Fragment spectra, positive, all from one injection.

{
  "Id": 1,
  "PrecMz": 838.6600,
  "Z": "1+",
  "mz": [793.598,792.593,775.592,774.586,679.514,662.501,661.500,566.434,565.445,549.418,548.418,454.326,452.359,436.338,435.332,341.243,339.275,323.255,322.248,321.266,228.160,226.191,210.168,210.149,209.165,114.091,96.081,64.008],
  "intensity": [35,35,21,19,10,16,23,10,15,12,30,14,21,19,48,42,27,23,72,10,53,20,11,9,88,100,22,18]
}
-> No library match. Formula: undetermined. By mass alone: 114.091 C6H12NO+, 96.081 C6H10N+. RT = 2.4 min

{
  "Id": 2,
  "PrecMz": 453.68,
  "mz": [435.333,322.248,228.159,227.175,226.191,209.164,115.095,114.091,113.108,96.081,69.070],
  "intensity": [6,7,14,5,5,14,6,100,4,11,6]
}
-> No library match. Formula: undetermined. By mass alone: 114.091 C6H12NO+, 96.081 C6H10N+, 69.070 C5H9+. RT = 2.7 min

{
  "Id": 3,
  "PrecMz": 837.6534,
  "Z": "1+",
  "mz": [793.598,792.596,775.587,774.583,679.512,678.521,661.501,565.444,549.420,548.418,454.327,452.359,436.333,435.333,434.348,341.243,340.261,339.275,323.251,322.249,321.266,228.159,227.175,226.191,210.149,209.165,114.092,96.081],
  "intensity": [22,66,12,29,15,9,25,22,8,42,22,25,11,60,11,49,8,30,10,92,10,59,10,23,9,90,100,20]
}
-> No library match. Formula: undetermined. By mass alone: 114.092 C6H12NO+, 96.081 C6H10N+. RT = 2.4 min

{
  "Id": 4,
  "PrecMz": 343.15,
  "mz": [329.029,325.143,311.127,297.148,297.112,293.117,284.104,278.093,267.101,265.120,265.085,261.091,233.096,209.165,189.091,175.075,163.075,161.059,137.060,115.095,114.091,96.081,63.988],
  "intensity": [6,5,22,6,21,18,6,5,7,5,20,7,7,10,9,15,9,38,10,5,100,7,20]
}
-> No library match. Formula: undetermined. By mass alone: 114.091 C6H12NO+, 96.081 C6H10N+. RT = 2.6 min

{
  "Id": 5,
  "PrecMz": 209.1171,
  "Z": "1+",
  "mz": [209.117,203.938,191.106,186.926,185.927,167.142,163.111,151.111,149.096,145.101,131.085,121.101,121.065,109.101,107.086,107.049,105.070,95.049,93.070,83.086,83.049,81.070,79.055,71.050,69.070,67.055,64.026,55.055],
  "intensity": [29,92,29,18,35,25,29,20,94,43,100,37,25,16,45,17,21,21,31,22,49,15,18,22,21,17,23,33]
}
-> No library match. Formula: undetermined. By mass alone: 131.085 C10H11+, 121.065 C8H9O+, 109.101 C8H13+, 107.086 C8H11+, 107.049 C7H7O+, 105.070 C8H9+, 95.049 C6H7O+, 93.070 C7H9+, 83.086 C6H11+, 83.049 C5H7O+, 81.070 C6H9+, 79.055 C6H7+, 71.050 C4H7O+, 69.070 C5H9+, 67.055 C5H7+, 55.055 C4H7+. RT = 2.8 min

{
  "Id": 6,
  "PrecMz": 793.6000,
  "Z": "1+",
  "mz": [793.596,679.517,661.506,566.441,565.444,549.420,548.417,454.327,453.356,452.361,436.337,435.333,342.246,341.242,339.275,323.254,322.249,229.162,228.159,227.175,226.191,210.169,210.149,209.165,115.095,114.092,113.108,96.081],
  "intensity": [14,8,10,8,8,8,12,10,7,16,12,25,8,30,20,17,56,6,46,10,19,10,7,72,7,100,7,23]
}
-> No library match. Formula: undetermined. By mass alone: 114.092 C6H12NO+, 113.108 C6H13N2+, 96.081 C6H10N+. RT = 2.4 min

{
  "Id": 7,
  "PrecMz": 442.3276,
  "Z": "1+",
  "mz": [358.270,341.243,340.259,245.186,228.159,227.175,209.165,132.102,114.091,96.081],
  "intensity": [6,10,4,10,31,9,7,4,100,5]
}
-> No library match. Formula: undetermined. By mass alone: 114.091 C6H12NO+, 96.081 C6H10N+. RT = 2.7 min

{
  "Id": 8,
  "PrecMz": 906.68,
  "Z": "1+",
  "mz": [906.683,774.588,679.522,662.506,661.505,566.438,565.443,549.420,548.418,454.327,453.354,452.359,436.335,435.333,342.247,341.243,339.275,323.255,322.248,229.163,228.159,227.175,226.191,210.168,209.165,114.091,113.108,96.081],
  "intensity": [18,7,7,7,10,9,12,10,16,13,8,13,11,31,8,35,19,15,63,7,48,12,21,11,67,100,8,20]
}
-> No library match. Formula: undetermined. By mass alone: 114.091 C6H12NO+, 113.108 C6H13N2+, 96.081 C6H10N+. RT = 2.5 min

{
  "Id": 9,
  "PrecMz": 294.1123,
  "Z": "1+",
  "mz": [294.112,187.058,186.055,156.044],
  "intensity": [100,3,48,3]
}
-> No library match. Formula: undetermined. RT = 2.5 min

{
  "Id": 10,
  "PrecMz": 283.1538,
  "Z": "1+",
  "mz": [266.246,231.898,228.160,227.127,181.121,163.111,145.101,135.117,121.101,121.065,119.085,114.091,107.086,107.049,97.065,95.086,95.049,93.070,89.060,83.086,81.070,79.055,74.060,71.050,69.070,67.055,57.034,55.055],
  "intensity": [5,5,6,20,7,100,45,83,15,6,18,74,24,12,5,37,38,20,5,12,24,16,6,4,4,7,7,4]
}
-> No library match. Formula: undetermined. By mass alone: 119.085 C9H11+, 114.091 C6H12NO+, 107.086 C8H11+, 107.049 C7H7O+, 95.086 C7H11+, 95.049 C6H7O+, 93.070 C7H9+, 89.060 C4H9O2+, 83.086 C6H11+, 81.070 C6H9+, 79.055 C6H7+, 74.060 C3H8NO+, 67.055 C5H7+, 57.034 C3H5O+. RT = 2.8 min

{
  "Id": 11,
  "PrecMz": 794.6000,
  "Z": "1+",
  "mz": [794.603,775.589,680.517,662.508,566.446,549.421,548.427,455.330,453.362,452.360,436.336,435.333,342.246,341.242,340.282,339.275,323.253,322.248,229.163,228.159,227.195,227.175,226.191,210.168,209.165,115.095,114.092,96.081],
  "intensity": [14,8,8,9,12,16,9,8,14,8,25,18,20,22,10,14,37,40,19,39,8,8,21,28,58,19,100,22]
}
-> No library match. Formula: undetermined. By mass alone: 114.092 C6H12NO+, 96.081 C6H10N+. RT = 2.4 min

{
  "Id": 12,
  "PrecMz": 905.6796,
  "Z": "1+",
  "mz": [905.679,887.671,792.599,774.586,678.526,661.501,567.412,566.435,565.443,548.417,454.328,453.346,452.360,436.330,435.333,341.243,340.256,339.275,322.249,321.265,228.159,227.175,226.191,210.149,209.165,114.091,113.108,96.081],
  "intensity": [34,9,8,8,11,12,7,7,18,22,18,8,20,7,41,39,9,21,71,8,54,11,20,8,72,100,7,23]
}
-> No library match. Formula: undetermined. By mass alone: 114.091 C6H12NO+, 113.108 C6H13N2+, 96.081 C6H10N+. RT = 2.5 min

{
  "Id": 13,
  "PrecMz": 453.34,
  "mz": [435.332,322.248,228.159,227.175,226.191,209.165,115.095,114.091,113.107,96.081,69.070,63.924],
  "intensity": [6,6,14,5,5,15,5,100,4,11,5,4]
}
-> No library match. Formula: undetermined. By mass alone: 114.091 C6H12NO+, 96.081 C6H10N+, 69.070 C5H9+. RT = 2.7 min

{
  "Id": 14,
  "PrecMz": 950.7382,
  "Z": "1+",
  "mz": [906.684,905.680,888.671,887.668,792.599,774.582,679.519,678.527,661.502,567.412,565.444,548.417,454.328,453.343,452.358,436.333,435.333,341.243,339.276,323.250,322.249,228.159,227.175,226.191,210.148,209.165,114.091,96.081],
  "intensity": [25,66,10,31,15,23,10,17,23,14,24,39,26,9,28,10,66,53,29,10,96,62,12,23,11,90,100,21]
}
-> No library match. Formula: undetermined. By mass alone: 114.091 C6H12NO+, 96.081 C6H10N+. RT = 2.5 min

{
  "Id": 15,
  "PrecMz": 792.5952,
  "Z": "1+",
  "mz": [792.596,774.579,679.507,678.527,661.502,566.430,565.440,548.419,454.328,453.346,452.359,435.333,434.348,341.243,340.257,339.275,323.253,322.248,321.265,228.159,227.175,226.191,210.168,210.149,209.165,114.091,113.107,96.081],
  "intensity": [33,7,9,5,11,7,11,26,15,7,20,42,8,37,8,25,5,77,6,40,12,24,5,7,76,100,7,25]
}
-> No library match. Formula: undetermined. By mass alone: 114.091 C6H12NO+, 113.107 C6H13N2+, 96.081 C6H10N+. RT = 2.5 min

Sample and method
Organism: Euphorbiaceae
Instrument: Q-Exactive Plus
Preparation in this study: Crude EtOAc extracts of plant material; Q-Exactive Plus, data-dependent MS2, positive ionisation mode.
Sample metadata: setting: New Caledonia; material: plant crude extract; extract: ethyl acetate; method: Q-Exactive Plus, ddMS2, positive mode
Data set: New Caledonian Euphorbiaceae part1
Repository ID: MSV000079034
